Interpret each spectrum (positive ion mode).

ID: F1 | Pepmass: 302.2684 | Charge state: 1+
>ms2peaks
'285.1909': 21
'267.2520': 18
'266.2478': 100 <C17H32NO+ loss of 2 H2O>
'155.1431': 69 <C10H19O+ loss of C7H17NO2>
'137.1326': 18 <C10H17+ loss of C7H19NO3>
'137.0597': 59
'131.0704': 27 <C6H11O3+ loss of C11H25N>
'125.0978': 24
'123.1170': 25 <C9H15+ loss of C8H21NO3>
'121.1028': 20
'119.0872': 17
'111.0444': 16 <C6H7O2+ loss of C11H29NO>
'109.1016': 29 <C8H13+ loss of C9H23NO3>
'107.0858': 25 <C8H11+ loss of C9H25NO3>
'101.0601': 23 <C5H9O2+>
'97.1018': 23 <C7H13+>
'95.0860': 82 <C7H11+>
'93.0703': 22 <C7H9+>
'85.1026': 34
'83.0870': 29
'81.0705': 66 <C6H9+>
'75.0447': 67 <C3H7O2+>
-> Ion formula probably C17H36NO3+. Confidence 0.76. Observed at 264 s.

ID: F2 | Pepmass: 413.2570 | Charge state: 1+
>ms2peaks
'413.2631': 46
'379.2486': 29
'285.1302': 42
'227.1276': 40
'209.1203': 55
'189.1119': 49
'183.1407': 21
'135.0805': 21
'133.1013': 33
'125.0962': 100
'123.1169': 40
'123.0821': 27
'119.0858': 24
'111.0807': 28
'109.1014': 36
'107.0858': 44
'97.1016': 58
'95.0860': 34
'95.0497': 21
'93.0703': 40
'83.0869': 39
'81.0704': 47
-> Fragments with one fitting formula: 135.0805 C9H11O+, 133.1013 C10H13+, 125.0962 C8H13O+, 123.1169 C9H15+, 119.0858 C9H11+, 111.0807 C7H11O+, 109.1014 C8H13+, 107.0858 C8H11+, 97.1016 C7H13+, 95.0860 C7H11+, 95.0497 C6H7O+, 93.0703 C7H9+, 81.0704 C6H9+. Observed at 265 s.

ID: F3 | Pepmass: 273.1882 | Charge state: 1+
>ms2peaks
'273.1881': 100 <C15H29O2S+ precursor>
'256.2634': 14
'254.2117': 6
'245.1930': 7 <C14H29OS+ loss of CO>
'241.2355': 17
'135.1183': 6
'133.1010': 7 <C10H13+ loss of C5H16O2S>
'125.0963': 5 <C8H13O+ loss of C7H16OS>
'123.1170': 5 <C9H15+ loss of C6H14O2S>
'121.1015': 9 <C9H13+ loss of C6H16O2S>
'119.0858': 5 <C9H11+ loss of C6H18O2S>
'111.1171': 7 <C8H15+ loss of C7H14O2S>
'109.1015': 17 <C8H13+ loss of C7H16O2S>
'107.0859': 7 <C8H11+ loss of C7H18O2S>
'106.0865': 13
'102.0918': 6
'97.1016': 25 <C7H13+ loss of C8H16O2S>
'95.0860': 20 <C7H11+ loss of C8H18O2S>
'93.0703': 7 <C7H9+ loss of C8H20O2S>
'88.0762': 14
'83.0861': 27 <C6H11+ loss of C9H18O2S>
'81.0704': 16 <C6H9+ loss of C9H20O2S>
-> Ion formula probably C15H29O2S+. Confidence 0.59. Observed at 265 s.

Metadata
Listed for the study as a whole: Homo sapiens, environmental samples
MS platform: Orbitrap (Q-Exactive)
Preparation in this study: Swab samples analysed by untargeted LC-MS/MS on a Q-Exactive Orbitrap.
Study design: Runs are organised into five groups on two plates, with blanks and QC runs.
Material: swab
